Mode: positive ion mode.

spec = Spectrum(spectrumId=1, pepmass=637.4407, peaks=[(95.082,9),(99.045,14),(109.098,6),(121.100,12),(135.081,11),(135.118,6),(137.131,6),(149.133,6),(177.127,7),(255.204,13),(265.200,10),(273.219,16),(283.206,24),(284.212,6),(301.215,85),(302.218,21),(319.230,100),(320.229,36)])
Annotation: Best ion formula, uncertain: C40H61O6+. A better scan would help confirm this. RT = 10.9 min.
Peaks:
m/z 319.230 C20H31O3+
m/z 301.215 C20H29O2+
m/z 283.206 C20H27O+
m/z 273.219 C19H29O+
m/z 265.200 C13H29O5+
m/z 177.127 C12H17O+
m/z 149.133 C11H17+
m/z 137.131 C10H17+
m/z 135.118 C10H15+
m/z 135.081 C9H11O+
m/z 121.100 C9H13+
m/z 99.045 C5H7O2+

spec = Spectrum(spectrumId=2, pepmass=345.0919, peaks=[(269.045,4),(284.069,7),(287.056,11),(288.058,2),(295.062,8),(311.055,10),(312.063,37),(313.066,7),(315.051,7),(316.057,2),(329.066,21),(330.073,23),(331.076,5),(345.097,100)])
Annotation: Best ion formula, uncertain: C18H17O7+. RT = 11.5 min.
Peaks:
m/z 345.097 C18H17O7+ (precursor)
m/z 329.066 C17H13O7+
m/z 315.051 C16H11O7+
m/z 311.055 C17H11O6+
m/z 295.062 C17H11O5+
m/z 287.056 C15H11O6+
m/z 269.045 C15H9O5+

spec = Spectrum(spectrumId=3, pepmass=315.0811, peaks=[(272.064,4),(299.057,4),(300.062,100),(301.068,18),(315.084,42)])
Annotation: Likely metal adduct ion. RT = 12.5 min

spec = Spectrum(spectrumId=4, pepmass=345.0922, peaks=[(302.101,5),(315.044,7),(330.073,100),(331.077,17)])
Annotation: Likely Eupatilin, COc1ccc(-c2cc(=O)c3c(O)c(OC)c(O)cc3o2)cc1OC or a close isomer (C18H16O7, [M+H]+). A better scan would help confirm this. RT = 12.8 min.
Ranked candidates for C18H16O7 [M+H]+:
Eupatilin, COc1ccc(-c2cc(=O)c3c(O)c(OC)c(O)cc3o2)cc1OC, p=0.29
Cirsilineol, COc1cc(-c2cc(=O)c3c(O)c(OC)c(OC)cc3o2)ccc1O, p=0.04
not listed, p=0.67

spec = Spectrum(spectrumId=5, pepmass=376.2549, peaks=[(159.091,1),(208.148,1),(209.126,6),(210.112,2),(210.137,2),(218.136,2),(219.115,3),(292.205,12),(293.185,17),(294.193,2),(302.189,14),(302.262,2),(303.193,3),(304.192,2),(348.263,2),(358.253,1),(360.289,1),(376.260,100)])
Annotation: [M+H]+ of C21H33N3O3; a weak lead is CC(C)(C)C(=O)Nc1cc(NC(=O)C(C)(C)C)cc(NC(=O)C(C)(C)C)c1 or something close to it. RT = 12.8 min.
Peaks:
m/z 376.260 C21H34N3O3+ (precursor)
m/z 348.263 C20H34N3O2+
m/z 302.262 C19H32N3+
m/z 302.189 C17H24N3O2+
m/z 293.185 C16H25N2O3+
m/z 219.115 C12H15N2O2+
m/z 210.112 C11H16NO3+
m/z 209.126 C11H17N2O2+
m/z 159.091 C10H11N2+
Ranked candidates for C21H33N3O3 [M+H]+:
CC(C)(C)C(=O)Nc1cc(NC(=O)C(C)(C)C)cc(NC(=O)C(C)(C)C)c1, p=0.43
N-[3,5-bis(2-methylbutanoylamino)phenyl]-2-methylbutanamide, CCC(C)C(=O)Nc1cc(NC(=O)C(C)CC)cc(NC(=O)C(C)CC)c1, p=0.10
CC(C)(C)C(=O)Nc1ccc(NC(=O)C(C)(C)C)c(NC(=O)C(C)(C)C)c1, p=0.03
not listed, p=0.44

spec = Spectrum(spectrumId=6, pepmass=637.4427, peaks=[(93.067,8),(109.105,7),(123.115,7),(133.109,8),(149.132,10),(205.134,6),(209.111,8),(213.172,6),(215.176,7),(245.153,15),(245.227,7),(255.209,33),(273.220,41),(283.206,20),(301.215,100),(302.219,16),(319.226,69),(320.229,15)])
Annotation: The ion is C40H61O6+. A better scan would help confirm this. RT = 13.0 min.
Peaks:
m/z 319.226 C20H31O3+
m/z 301.215 C20H29O2+
m/z 283.206 C20H27O+
m/z 273.220 C19H29O+
m/z 255.209 C19H27+
m/z 245.227 C18H29+
m/z 245.153 C16H21O2+
m/z 149.132 C11H17+
m/z 123.115 C9H15+

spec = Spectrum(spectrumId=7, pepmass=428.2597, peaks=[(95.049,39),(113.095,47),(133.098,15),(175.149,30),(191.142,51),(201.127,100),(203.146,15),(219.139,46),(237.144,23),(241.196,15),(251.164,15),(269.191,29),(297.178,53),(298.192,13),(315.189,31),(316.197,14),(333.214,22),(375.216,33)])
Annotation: Best ion formula, uncertain: C22H38NO7+. A better scan would help confirm this. RT = 13.2 min.
Peaks:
m/z 375.216 C22H31O5+
m/z 269.191 C19H25O+
m/z 251.164 C15H23O3+
m/z 219.139 C14H19O2+
m/z 201.127 C14H17O+
m/z 191.142 C13H19O+
m/z 175.149 C13H19+
m/z 113.095 C7H13O+
m/z 95.049 C6H7O+

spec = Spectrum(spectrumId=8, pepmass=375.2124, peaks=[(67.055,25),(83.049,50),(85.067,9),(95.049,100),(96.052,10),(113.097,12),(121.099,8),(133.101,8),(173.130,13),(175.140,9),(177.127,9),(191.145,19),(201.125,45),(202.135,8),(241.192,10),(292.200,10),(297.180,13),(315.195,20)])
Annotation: Best ion formula, uncertain: C22H31O5+. RT = 13.2 min.
Peaks:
m/z 315.195 C20H27O3+
m/z 191.145 C13H19O+
m/z 177.127 C12H17O+
m/z 133.101 C10H13+
m/z 121.099 C9H13+
m/z 113.097 C7H13O+
m/z 95.049 C6H7O+
m/z 83.049 C5H7O+
m/z 67.055 C5H7+

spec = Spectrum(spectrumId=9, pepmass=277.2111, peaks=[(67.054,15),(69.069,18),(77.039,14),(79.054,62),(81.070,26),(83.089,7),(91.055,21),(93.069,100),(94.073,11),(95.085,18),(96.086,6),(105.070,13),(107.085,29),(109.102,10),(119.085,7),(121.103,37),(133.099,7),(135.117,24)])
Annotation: Best ion formula, uncertain: C16H30NaO2+. A better scan would help confirm this. RT = 14.9 min.
Peaks:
m/z 135.117 C10H15+
m/z 121.103 C9H13+
m/z 119.085 C9H11+
m/z 109.102 C8H13+
m/z 105.070 C8H9+
m/z 95.085 C7H11+
m/z 91.055 C7H7+
m/z 81.070 C6H9+
m/z 77.039 C6H5+
m/z 69.069 C5H9+
m/z 67.054 C5H7+

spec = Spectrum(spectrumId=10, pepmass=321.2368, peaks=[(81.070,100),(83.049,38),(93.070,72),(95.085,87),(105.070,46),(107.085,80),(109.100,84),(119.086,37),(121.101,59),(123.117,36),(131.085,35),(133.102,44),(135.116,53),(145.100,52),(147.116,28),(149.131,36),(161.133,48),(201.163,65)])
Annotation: Best ion formula, uncertain: C18H34NaO3+. The call may need more than this one scan. RT = 16.7 min.
Peaks:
m/z 161.133 C12H17+
m/z 147.116 C11H15+
m/z 135.116 C10H15+
m/z 133.102 C10H13+
m/z 123.117 C9H15+
m/z 121.101 C9H13+
m/z 119.086 C9H11+
m/z 107.085 C8H11+
m/z 105.070 C8H9+
m/z 95.085 C7H11+
m/z 93.070 C7H9+
m/z 83.049 C5H7O+
m/z 81.070 C6H9+

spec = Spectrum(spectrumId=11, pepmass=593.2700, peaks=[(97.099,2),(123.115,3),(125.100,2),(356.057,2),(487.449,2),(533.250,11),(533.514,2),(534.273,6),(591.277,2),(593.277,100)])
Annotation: Best ion formula, uncertain: C32H42NaO9+. A better scan would help confirm this. RT = 21.6 min

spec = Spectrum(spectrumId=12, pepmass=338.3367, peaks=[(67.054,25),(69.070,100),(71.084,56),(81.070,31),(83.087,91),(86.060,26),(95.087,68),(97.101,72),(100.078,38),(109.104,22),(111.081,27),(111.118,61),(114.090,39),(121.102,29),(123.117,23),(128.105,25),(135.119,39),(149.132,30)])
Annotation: Best ion formula, uncertain: C22H44NO+. RT = 23.7 min.
Peaks:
m/z 149.132 C11H17+
m/z 135.119 C10H15+
m/z 123.117 C9H15+
m/z 121.102 C9H13+
m/z 114.090 C6H12NO+
m/z 111.118 C8H15+
m/z 111.081 C7H11O+
m/z 97.101 C7H13+
m/z 95.087 C7H11+
m/z 86.060 C4H8NO+
m/z 83.087 C6H11+
m/z 81.070 C6H9+
m/z 71.084 C5H11+
m/z 69.070 C5H9+
m/z 67.054 C5H7+

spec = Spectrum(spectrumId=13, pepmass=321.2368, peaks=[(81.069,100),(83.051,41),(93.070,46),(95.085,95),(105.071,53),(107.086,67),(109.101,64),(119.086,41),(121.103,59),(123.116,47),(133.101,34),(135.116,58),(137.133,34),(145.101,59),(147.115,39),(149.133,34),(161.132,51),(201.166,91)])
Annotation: Best ion formula, uncertain: C18H34NaO3+. The call may need more than this one scan. RT = 24.5 min.
Peaks:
m/z 149.133 C11H17+
m/z 145.101 C11H13+
m/z 137.133 C10H17+
m/z 135.116 C10H15+
m/z 133.101 C10H13+
m/z 119.086 C9H11+
m/z 109.101 C8H13+
m/z 107.086 C8H11+
m/z 105.071 C8H9+
m/z 93.070 C7H9+
m/z 83.051 C5H7O+
m/z 81.069 C6H9+

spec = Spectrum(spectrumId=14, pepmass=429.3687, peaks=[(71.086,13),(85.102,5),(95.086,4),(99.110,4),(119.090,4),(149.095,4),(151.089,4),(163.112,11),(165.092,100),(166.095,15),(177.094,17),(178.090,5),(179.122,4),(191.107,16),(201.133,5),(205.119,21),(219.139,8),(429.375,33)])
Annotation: The ion is C29H49O2+. Likely class: Prenol lipids. A better scan would help confirm this. RT = 25.6 min.
Peaks:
m/z 429.375 C29H49O2+ (precursor)
m/z 219.139 C14H19O2+
m/z 191.107 C12H15O2+
m/z 165.092 C10H13O2+
m/z 163.112 C11H15O+
m/z 149.095 C10H13O+
m/z 95.086 C7H11+
m/z 85.102 C6H13+
m/z 71.086 C5H11+
Ranked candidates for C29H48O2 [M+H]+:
Cc1c(C)c2c(c(C)c1O)CCC(C)(C=CCC(C)CCCC(C)CCCC(C)C)O2, p=0.23
not listed, p=0.77

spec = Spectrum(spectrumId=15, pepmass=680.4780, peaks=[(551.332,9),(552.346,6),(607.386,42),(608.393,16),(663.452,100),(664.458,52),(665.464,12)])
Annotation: Tentatively Tris(2,4-di-tert-butylphenyl)phosphate, CC(C)(C)c1ccc(OP(=O)(Oc2ccc(C(C)(C)C)cc2C(C)(C)C)Oc2ccc(C(C)(C)C)cc2C(C)(C)C)c(C(C)(C)C)c1 (C42H63O4P, [M+NH4]+). Another ion of the same compound would help confirm this. RT = 26.1 min.
Peaks:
m/z 663.452 C42H64O4P+
m/z 607.386 C38H56O4P+
m/z 551.332 C34H48O4P+

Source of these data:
Species: Eremophila fraseri
Acquired on: micrOTOF-Q II
Sample metadata: material: leaf extract; setting: eremean; phylogenetic clade: h11
Study: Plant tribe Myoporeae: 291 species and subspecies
